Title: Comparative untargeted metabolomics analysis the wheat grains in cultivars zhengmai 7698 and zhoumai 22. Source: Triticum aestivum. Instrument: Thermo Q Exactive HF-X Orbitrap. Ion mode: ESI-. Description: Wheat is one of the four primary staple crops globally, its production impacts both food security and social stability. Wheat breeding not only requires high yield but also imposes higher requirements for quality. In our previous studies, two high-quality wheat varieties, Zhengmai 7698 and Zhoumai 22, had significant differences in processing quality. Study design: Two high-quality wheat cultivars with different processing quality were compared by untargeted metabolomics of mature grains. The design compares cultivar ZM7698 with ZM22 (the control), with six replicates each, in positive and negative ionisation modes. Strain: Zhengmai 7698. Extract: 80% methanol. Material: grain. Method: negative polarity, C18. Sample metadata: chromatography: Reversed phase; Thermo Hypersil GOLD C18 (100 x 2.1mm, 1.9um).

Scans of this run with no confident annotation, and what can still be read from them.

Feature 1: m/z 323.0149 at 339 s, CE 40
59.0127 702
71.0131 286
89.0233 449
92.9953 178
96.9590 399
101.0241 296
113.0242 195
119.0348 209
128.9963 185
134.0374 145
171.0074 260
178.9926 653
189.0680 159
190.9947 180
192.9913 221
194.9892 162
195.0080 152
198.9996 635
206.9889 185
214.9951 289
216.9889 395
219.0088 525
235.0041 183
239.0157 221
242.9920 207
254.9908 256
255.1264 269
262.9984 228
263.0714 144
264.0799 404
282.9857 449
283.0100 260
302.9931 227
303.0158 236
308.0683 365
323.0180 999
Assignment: No annotation. The spectrum may be mixed.

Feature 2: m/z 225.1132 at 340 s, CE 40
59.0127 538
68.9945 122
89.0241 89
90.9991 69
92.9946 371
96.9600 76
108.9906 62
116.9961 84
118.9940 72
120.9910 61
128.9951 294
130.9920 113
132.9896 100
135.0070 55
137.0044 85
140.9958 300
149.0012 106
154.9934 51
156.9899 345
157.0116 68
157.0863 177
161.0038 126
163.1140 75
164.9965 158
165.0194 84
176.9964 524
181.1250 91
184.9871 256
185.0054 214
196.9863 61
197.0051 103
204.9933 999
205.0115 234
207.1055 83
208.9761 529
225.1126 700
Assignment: Tentative composition C12H17O4-. Much of the strong signal is not assigned to this ion. The spectrum may be mixed.

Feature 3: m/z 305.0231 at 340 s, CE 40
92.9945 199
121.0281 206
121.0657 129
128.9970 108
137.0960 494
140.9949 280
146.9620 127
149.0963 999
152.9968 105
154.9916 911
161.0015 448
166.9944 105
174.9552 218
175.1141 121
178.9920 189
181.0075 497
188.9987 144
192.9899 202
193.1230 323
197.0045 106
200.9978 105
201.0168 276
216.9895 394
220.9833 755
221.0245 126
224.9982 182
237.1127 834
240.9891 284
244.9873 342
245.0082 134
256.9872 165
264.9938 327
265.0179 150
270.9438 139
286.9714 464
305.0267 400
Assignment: Unassigned. The spectrum may be mixed.

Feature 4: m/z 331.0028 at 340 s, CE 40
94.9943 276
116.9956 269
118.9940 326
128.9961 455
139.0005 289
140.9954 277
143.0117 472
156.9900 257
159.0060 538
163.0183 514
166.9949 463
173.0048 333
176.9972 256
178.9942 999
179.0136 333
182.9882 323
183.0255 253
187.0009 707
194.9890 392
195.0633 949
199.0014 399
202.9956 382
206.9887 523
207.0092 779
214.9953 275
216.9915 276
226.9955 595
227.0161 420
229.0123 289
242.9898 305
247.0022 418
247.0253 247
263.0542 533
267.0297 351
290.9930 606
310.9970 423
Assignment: No confident match or formula. The spectrum may be mixed.

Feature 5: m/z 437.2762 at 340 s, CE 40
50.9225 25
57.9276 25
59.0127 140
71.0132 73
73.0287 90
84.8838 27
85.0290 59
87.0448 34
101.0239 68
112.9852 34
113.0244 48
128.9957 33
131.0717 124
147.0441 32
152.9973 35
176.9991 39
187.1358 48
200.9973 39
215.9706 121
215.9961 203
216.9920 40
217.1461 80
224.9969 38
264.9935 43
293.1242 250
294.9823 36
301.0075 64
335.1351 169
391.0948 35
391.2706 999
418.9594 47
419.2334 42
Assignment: Not annotated.

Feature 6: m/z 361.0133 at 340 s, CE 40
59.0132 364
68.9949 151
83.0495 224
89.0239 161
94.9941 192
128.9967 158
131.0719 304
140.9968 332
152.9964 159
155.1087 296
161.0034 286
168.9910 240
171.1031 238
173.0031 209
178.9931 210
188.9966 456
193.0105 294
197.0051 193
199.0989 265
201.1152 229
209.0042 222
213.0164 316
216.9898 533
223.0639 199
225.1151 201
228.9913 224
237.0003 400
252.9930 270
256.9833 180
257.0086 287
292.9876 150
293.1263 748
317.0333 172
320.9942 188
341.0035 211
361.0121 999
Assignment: No annotation. The spectrum may be mixed.

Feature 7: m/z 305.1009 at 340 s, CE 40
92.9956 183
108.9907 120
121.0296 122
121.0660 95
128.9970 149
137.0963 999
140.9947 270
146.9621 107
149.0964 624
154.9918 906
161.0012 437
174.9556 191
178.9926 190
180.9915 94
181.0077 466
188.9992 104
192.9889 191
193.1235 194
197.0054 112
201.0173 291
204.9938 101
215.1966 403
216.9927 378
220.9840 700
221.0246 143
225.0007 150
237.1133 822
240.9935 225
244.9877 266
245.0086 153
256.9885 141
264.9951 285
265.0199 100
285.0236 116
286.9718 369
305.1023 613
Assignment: Unknown. The spectrum may be mixed.

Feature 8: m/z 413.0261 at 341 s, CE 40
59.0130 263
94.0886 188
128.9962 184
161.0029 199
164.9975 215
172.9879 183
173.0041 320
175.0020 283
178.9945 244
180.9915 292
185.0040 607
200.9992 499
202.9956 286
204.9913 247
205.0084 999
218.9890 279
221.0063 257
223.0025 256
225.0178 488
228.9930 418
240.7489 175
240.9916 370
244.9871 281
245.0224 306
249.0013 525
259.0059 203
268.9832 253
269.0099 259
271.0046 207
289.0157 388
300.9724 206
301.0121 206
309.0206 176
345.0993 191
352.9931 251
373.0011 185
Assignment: Formula candidates: C10H15N4O10P2- (score 0.17, explains 100%). The spectrum may be mixed.

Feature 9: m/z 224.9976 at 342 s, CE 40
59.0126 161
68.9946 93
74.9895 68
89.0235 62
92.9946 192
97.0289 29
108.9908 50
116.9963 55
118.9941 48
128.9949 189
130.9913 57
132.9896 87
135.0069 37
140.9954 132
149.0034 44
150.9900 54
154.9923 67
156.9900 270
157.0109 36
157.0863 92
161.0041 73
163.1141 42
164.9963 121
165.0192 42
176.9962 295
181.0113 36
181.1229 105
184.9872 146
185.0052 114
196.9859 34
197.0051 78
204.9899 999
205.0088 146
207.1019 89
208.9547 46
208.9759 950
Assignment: Mass differences fit HF to 204.9899. The spectrum may be mixed.

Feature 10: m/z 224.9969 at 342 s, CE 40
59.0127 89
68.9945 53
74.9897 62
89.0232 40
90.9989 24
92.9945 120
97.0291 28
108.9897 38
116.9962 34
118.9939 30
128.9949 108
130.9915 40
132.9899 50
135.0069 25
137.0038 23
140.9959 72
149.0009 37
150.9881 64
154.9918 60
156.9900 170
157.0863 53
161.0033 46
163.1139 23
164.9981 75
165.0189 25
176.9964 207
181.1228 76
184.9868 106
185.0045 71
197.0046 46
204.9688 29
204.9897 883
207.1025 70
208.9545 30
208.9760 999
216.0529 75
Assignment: Mass differences fit HF to 204.9897. The spectrum may be mixed.

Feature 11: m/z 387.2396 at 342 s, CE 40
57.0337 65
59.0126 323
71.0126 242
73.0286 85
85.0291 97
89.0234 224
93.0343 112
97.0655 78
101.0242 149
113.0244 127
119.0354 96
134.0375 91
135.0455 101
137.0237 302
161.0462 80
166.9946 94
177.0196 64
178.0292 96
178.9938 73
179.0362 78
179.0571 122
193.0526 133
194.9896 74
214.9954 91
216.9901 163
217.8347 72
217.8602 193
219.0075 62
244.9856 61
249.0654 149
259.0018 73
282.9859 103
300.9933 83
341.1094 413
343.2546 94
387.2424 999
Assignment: Unassigned. The spectrum may be mixed.

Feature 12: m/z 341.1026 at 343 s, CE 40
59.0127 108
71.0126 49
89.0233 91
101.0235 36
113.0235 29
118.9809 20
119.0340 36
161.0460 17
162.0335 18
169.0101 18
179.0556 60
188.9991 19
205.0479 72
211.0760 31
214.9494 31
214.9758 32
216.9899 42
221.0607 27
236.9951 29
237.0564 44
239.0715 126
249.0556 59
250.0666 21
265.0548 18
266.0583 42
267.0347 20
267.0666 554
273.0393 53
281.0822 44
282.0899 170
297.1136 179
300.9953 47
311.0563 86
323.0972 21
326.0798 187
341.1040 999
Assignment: Unassigned.

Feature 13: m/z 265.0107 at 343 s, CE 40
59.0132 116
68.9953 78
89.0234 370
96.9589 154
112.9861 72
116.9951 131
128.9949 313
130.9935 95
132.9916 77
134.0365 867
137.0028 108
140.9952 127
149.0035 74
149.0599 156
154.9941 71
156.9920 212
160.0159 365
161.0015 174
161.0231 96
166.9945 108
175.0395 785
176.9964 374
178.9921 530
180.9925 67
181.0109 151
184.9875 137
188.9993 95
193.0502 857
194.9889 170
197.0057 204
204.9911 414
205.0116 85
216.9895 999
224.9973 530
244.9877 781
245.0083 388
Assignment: Not annotated. The spectrum may be mixed.

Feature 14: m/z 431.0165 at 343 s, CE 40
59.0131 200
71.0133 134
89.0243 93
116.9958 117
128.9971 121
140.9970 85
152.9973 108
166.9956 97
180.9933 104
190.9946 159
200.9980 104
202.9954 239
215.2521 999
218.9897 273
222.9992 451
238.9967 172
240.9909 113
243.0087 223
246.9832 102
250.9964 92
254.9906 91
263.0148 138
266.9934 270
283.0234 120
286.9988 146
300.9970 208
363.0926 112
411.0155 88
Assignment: No annotation. The spectrum may be mixed.

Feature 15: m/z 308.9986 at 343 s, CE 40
59.0127 76 C2H3O2-
96.9595 40
128.9961 43
144.9913 35
145.0875 40
152.9973 43
154.9938 56
156.9914 51
173.0039 53
176.9959 82
180.9921 63
181.0096 49
189.0889 318
194.9887 45
197.0042 37
200.9966 102
202.9936 35
204.9889 999
220.9845 35
221.0054 48
224.9954 477
227.1315 44
228.9933 65
231.0997 133
240.9879 184
241.0113 43
242.9892 41
245.0057 52
249.0008 89
249.1105 350
268.9886 195
273.1145 50
288.9955 139
291.1233 73
300.9930 44
308.9974 453 precursor
Assignment: Ion formula C12H3F6O3-; adduct and structure open. A better scan would help confirm this. Confidence 0.92.
